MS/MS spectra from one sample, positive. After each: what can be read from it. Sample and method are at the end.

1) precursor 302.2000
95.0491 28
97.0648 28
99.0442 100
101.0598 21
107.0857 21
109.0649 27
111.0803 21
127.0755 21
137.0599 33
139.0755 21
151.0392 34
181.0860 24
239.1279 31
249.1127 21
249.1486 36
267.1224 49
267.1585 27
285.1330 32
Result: By mass alone: 109.0649 C7H9O+, 101.0598 C5H9O2+, 99.0442 C5H7O2+, 97.0648 C6H9O+, 95.0491 C6H7O+. Formula: undetermined. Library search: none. It comes off at 2.0 min.

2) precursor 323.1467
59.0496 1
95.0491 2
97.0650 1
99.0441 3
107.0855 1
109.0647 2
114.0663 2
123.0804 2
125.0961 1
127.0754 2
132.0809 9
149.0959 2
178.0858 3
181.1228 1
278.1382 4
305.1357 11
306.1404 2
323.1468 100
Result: Losses from the precursor: H2O to 305.1357. Tentative composition C15H24NaO6+. It comes off at 2.0 min.

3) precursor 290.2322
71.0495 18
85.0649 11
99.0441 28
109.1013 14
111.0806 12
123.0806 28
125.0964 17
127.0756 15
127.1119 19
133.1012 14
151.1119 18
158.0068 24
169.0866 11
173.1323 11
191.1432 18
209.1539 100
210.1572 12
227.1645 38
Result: Ion C15H32NO4+, likely [M+NH4]+ of C15H28O4; structure open. It comes off at 2.0 min.

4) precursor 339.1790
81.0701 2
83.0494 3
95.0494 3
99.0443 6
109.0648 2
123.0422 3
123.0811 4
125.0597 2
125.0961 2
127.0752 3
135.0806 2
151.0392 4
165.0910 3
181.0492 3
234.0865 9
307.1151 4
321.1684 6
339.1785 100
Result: Losses from the precursor: H2O to 321.1684. Tentative composition C18H27O6+. This scan alone may not settle the call. It comes off at 2.0 min.

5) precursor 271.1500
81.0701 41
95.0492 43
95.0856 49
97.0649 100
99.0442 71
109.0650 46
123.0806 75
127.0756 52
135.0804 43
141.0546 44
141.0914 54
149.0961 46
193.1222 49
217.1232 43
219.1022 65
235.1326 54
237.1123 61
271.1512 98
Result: By mass alone: 95.0856 C7H11+, 81.0701 C6H9+. Ranked ion formulas (unconfirmed): C9H23N2O7+ 0.12. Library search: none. It comes off at 2.0 min.

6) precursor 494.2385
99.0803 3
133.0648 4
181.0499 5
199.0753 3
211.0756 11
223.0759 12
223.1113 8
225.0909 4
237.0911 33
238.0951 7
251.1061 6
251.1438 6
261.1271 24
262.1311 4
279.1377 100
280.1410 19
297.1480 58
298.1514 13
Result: Composition C25H36NO9+; not identified further. It comes off at 2.0 min.

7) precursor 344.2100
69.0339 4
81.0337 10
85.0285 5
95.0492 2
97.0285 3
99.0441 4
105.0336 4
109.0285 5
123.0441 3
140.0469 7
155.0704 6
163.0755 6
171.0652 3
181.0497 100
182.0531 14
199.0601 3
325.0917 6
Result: By mass alone: 81.0337 C5H5O+. Formula: undetermined. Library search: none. It comes off at 2.0 min.

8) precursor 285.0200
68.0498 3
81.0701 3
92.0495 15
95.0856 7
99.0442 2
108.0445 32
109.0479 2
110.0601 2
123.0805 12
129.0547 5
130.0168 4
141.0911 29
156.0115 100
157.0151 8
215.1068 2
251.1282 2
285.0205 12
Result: Tentatively Sulfachloropyridazine, Nc1ccc(S(=O)(=O)Nc2ccc(Cl)nn2)cc1 (C10H9ClN4O2S, [M+H]+). Likely class: Benzene and substituted derivatives. It comes off at 2.1 min.
Structure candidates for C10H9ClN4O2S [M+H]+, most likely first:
  0.50 Sulfachloropyridazine, Nc1ccc(S(=O)(=O)Nc2ccc(Cl)nn2)cc1
  0.13 Sulfaclozine, Nc1ccc(S(=O)(=O)Nc2cncc(Cl)n2)cc1
  0.37 not listed

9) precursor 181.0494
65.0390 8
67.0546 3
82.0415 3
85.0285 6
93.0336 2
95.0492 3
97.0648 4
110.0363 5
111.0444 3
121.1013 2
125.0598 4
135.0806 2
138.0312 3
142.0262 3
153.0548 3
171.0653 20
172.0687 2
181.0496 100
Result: Losses from the precursor: CO to 153.0548, C3H2O3 to 95.0492. Tentatively Syringic acid, COc1cc(C(=O)O)cc(OC)c1O (C9H10O5, [M+H-H2O]+). It comes off at 2.1 min.
Structure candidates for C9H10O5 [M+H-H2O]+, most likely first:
  0.57 Syringic acid, COc1cc(C(=O)O)cc(OC)c1O
  0.05 3-Hydroxy-4,5-dimethoxybenzoic acid, COc1cc(C(=O)O)cc(O)c1OC
  0.38 not listed

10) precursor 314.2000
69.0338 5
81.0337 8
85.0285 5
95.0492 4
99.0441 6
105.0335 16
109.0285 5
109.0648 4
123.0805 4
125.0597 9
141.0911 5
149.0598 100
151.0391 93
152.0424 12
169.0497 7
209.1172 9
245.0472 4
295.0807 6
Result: By mass alone: 99.0441 C5H7O2+, 81.0337 C5H5O+, 69.0338 C4H5O+. Formula: undetermined. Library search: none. It comes off at 2.1 min.

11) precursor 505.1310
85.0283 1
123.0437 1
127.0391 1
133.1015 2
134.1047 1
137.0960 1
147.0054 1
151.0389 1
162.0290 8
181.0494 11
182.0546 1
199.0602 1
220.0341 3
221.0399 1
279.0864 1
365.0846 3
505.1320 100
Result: Tentatively 4-Hydroxy-2-methoxyphenol 1-O-(6-O-syringoyl)glucoside, COc1cc(O)ccc1OC1OC(COC(=O)c2cc(OC)c(O)c(OC)c2)C(O)C(O)C1O or a related isomer (C22H26O12, [M+Na]+). Likely class: Tannins. It comes off at 2.1 min.
Structure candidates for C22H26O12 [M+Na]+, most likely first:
  0.34 4-Hydroxy-2-methoxyphenol 1-O-(6-O-syringoyl)glucoside, COc1cc(O)ccc1OC1OC(COC(=O)c2cc(OC)c(O)c(OC)c2)C(O)C(O)C1O
  0.20 COc1cc(OC2OC(COC(=O)c3cc(OC)c(O)c(OC)c3)C(O)C(O)C2O)ccc1O
  0.46 not listed

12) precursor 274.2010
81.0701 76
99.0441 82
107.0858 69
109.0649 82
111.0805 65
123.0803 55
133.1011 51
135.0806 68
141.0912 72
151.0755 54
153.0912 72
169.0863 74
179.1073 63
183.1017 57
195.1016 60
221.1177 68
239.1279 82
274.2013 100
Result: Tentative composition C14H28NO4+. It comes off at 2.1 min.

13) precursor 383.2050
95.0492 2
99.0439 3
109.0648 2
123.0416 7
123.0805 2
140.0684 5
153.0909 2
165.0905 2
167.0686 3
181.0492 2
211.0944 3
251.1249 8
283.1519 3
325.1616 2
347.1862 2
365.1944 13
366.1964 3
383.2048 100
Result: Losses from the precursor: H2O to 365.1944. Ion C18H32NaO7+, likely [M+Na]+ of C18H32O7; structure open. It comes off at 2.1 min.

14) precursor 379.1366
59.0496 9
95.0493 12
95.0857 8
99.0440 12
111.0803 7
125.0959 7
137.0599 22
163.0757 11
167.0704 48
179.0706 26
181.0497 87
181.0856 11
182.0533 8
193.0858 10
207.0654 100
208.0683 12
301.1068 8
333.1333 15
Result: Tentative composition C19H23O8+. It comes off at 2.1 min.

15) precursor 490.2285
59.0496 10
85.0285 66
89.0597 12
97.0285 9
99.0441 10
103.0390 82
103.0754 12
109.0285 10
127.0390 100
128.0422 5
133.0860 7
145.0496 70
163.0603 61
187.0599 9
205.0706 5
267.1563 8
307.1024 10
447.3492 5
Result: Tentatively CC(CCc1ccc(O)cc1)OC1OC(COC(=O)CC(C)(O)CC(=O)O)C(O)C(O)C1O or a related isomer (C22H32O11, [M+NH4]+). It comes off at 2.1 min.
Structure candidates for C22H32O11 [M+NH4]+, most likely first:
  0.24 CC(CCc1ccc(O)cc1)OC1OC(COC(=O)CC(C)(O)CC(=O)O)C(O)C(O)C1O
  0.76 not listed

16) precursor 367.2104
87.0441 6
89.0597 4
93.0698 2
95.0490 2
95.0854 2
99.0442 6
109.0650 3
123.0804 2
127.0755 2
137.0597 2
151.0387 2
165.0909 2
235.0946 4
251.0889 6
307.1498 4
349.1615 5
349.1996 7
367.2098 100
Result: Losses from the precursor: H2O to 349.1996. Ion C20H31O6+, likely [M+H]+ of C20H30O6; structure open. This scan alone may not settle the call. It comes off at 2.1 min.

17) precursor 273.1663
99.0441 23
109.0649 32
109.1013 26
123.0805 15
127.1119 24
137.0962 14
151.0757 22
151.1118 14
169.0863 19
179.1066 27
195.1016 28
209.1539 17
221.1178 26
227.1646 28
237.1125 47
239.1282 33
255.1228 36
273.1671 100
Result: By mass alone: 109.1013 C8H13+. Formula: undetermined. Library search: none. It comes off at 2.1 min.

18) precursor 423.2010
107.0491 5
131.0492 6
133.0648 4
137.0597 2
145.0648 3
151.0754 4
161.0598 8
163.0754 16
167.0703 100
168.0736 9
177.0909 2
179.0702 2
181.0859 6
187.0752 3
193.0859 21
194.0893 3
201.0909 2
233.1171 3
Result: Tentatively 5,5'-Dimethoxysecoisolariciresinol, COc1cc(CC(CO)C(CO)Cc2cc(OC)c(O)c(OC)c2)cc(OC)c1O (C22H30O8, [M+H]+). Likely class: Dibenzylbutane lignans. It comes off at 2.1 min.
Structure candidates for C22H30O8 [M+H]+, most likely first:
  0.56 5,5'-Dimethoxysecoisolariciresinol, COc1cc(CC(CO)C(CO)Cc2cc(OC)c(O)c(OC)c2)cc(OC)c1O
  0.04 COc1cc(CC(O)C(O)CC(O)CCc2cc(OC)c(O)c(OC)c2)ccc1O
  0.40 not listed

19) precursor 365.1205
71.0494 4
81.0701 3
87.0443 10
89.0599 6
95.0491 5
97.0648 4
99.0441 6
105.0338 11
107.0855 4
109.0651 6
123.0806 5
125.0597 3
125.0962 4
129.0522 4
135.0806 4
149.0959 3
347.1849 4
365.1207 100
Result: Tentative composition C16H22NaO8+. It comes off at 2.2 min.

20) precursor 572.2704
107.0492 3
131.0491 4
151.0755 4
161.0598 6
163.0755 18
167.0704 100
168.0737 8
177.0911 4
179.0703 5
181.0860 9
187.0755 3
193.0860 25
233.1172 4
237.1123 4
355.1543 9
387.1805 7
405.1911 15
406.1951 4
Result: Tentatively Ssioriside, COc1cc(CC(CO)C(COC2OCC(O)C(O)C2O)Cc2cc(OC)c(O)c(OC)c2)cc(OC)c1O or a related isomer (C27H38O12, [M+NH4]+). Likely class: Lignan glycosides. It comes off at 2.2 min.
Structure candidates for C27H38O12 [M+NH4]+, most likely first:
  0.69 Ssioriside, COc1cc(CC(CO)C(COC2OCC(O)C(O)C2O)Cc2cc(OC)c(O)c(OC)c2)cc(OC)c1O
  0.31 not listed

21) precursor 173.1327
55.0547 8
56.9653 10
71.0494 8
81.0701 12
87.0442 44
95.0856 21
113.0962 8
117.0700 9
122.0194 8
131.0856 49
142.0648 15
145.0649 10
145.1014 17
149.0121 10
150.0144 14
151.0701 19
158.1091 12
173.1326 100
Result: Losses from the precursor: C2H4 to 145.1014, C3H6 to 131.0856, C4H8 to 117.0700, C6H6 to 95.0856. Composition C13H17+; not identified further. It comes off at 2.2 min.

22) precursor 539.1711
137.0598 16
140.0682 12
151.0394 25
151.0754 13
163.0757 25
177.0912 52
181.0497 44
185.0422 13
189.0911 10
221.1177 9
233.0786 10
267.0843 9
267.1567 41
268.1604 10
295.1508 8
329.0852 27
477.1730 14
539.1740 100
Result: Tentatively COc1cc(C=CCO)cc(OC)c1OC1OC(COC(=O)CC(C)(O)CC(=O)O)C(O)C(O)C1O or a related isomer (C23H32O13, [M+Na]+). It comes off at 2.2 min.
Structure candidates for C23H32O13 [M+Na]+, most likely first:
  0.41 COc1cc(C=CCO)cc(OC)c1OC1OC(COC(=O)CC(C)(O)CC(=O)O)C(O)C(O)C1O
  0.10 COC(=O)CCc1ccc(OC)cc1OC1OC(COC(=O)CC(C)(O)CC(=O)O)C(O)C(O)C1O
  0.49 not listed

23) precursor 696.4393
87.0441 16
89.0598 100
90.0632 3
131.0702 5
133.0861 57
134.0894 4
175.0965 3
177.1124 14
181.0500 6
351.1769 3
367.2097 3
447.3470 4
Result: Likely HO-PEG15-OH, OCCOCCOCCOCCOCCOCCOCCOCCOCCOCCOCCOCCOCCOCCOCCO (C30H62O16, [M+NH4]+). Likely class: Organooxygen compounds. It comes off at 2.2 min.
Structure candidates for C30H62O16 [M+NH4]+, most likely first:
  0.88 HO-PEG15-OH, OCCOCCOCCOCCOCCOCCOCCOCCOCCOCCOCCOCCOCCOCCOCCO
  0.12 not listed

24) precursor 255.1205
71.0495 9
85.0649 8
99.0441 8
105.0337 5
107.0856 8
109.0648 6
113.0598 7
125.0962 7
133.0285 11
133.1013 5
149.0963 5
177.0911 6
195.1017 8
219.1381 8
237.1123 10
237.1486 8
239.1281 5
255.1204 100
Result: Ion C11H20NaO5+, likely [M+Na]+ of C11H20O5; structure open. Another ion of the same compound would help confirm this. It comes off at 2.2 min.

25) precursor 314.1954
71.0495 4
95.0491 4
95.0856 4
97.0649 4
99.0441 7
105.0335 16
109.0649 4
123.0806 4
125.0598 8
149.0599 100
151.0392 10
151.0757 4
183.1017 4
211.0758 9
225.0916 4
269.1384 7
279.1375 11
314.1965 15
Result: Tentative composition C16H28NO5+. It comes off at 2.2 min.

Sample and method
Species: Homo sapiens
MS platform: Q Exactive
Sample: time: day 3; method: C18 reverse phase, positive ESI, Q Exactive; material: oral cavity swab; extract: ethanol-water (9:1)
MassIVE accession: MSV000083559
